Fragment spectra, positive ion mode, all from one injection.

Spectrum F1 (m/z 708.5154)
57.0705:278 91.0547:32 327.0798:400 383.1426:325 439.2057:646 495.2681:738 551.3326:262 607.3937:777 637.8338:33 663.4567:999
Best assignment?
Mass differences fit C2H7N to 663.4567. By mass alone: 57.0705 C4H9+. It comes off at 1.0 min.

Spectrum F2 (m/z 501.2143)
55.0183:30 93.0701:38 121.0652:375[C8H9O+] 123.0445:999[C7H7O2+] 149.0602:442[C9H9O2+] 167.0711:36
Identity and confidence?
Ion formula probably C27H33O9+. Confidence 0.70. It comes off at 4.5 min.

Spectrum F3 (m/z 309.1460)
67.0546:147[C5H7+] 71.0858:186[C5H11+] 81.0702:251[C6H9+] 95.0857:136[C7H11+] 99.0808:170[C6H11O+] 139.0511:250[C6H7N2O2+ (loss of C9H14O3)] 147.0447:458[C9H7O2+ (loss of C6H14N2O3)] 236.1072:132 291.1954:141 309.1461:999[C15H21N2O5+ (precursor)]
Which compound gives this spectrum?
Ion C15H21N2O5+, likely [M+H]+ of C15H20N2O5; structure open. Confidence 0.90. It comes off at 4.6 min.

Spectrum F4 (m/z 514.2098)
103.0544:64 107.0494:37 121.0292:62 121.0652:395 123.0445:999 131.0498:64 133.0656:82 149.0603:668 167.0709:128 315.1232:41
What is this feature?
Formula candidates: C27H32NO9+ (95% of fragment height). Under C27H32NO9+: peaks explained: 315.1232 C18H19O5+, 167.0709 C9H11O3+, 149.0603 C9H9O2+, 133.0656 C9H9O+, 131.0498 C9H7O+, 123.0445 C7H7O2+, 121.0652 C8H9O+, 121.0292 C7H5O2+, 103.0544 C8H7+. It comes off at 4.7 min.

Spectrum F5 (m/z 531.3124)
71.0494:595[C4H7O+] 85.0287:619[C4H5O2+] 105.0339:957[C7H5O+] 106.0373:186 126.0224:999[C2H8NO3S+] 129.0552:245[C6H9O3+] 267.0872:425[C13H15O6+] 268.0904:253 478.2635:573[C26H40NO5S+ (loss of 2 H2O + NH3)] 496.2750:441[C26H42NO6S+ (loss of H2O + NH3)]
What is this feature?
Ion C26H47N2O7S+, likely [M+NH4]+ of C26H43NO7S; structure open. Class: Steroids and steroid derivatives. A better scan would help confirm this. Confidence 0.83. It comes off at 5.3 min.
Possible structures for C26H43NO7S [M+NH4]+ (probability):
  CC(CCC(=O)NCCS(=O)(=O)O)C1CCC2C3C(=O)C(O)C4CC(O)CCC4(C)C3CCC12C (in silico), p=0.11
  7-oxo-taurodeoxycholate, CC(CCC(=O)NCCS(=O)(=O)O)C1CCC2C3C(=O)CC4CC(O)CCC4(C)C3CC(O)C12C, p=0.11
  none of these, p=0.78

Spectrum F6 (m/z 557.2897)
55.0546:116[C4H7+] 81.0703:131[C6H9+] 95.0858:133[C7H11+] 105.0706:75[C8H9+] 107.0491:71[C7H7O+] 107.0858:81[C8H11+] 109.1014:84[C8H13+] 121.1021:89[C9H13+] 147.0815:70[C10H11O+] 557.2899:999[C30H46KO7+ (precursor)]
Annotation?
Ion formula probably C30H46KO7+. Another ion of the same compound would help confirm this. Confidence 0.61. It comes off at 6.3 min.

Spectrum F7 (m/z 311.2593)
57.0703:417[C4H9+] 67.0545:663[C5H7+] 81.0701:584[C6H9+] 93.0702:398[C7H9+] 95.0858:657[C7H11+] 111.0444:416[C6H7O2+] 209.1178:999 237.1126:807 279.2331:353[C18H31O2+ (loss of CH4O)] 293.2114:769
Best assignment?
Composition C19H35O3+; not identified further. Confidence 1.00. It comes off at 6.5 min.

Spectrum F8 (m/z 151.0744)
61.0813:38 67.0543:136[C5H7+ (loss of C4H4O2)] 89.0597:88 95.0854:277[C7H11+ (loss of C2O2)] 95.0906:48 105.0696:74[C8H9+ (loss of CH2O2)] 117.0170:55 123.0803:321[C8H11O+ (loss of CO)] 151.0754:999[C9H11O2+ (precursor)]
What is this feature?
Ion C9H11O2+, likely [M+H]+ of C9H10O2; structure open. Confidence 0.84. It comes off at 9.2 min.

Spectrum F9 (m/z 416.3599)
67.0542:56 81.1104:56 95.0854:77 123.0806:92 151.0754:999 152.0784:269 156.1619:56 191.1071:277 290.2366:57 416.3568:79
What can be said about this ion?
By mass alone: 95.0854 C7H11+, 67.0542 C5H7+. It comes off at 9.2 min.

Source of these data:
Organism: Mus musculus
Mass spectrometer: Q Exactive
Study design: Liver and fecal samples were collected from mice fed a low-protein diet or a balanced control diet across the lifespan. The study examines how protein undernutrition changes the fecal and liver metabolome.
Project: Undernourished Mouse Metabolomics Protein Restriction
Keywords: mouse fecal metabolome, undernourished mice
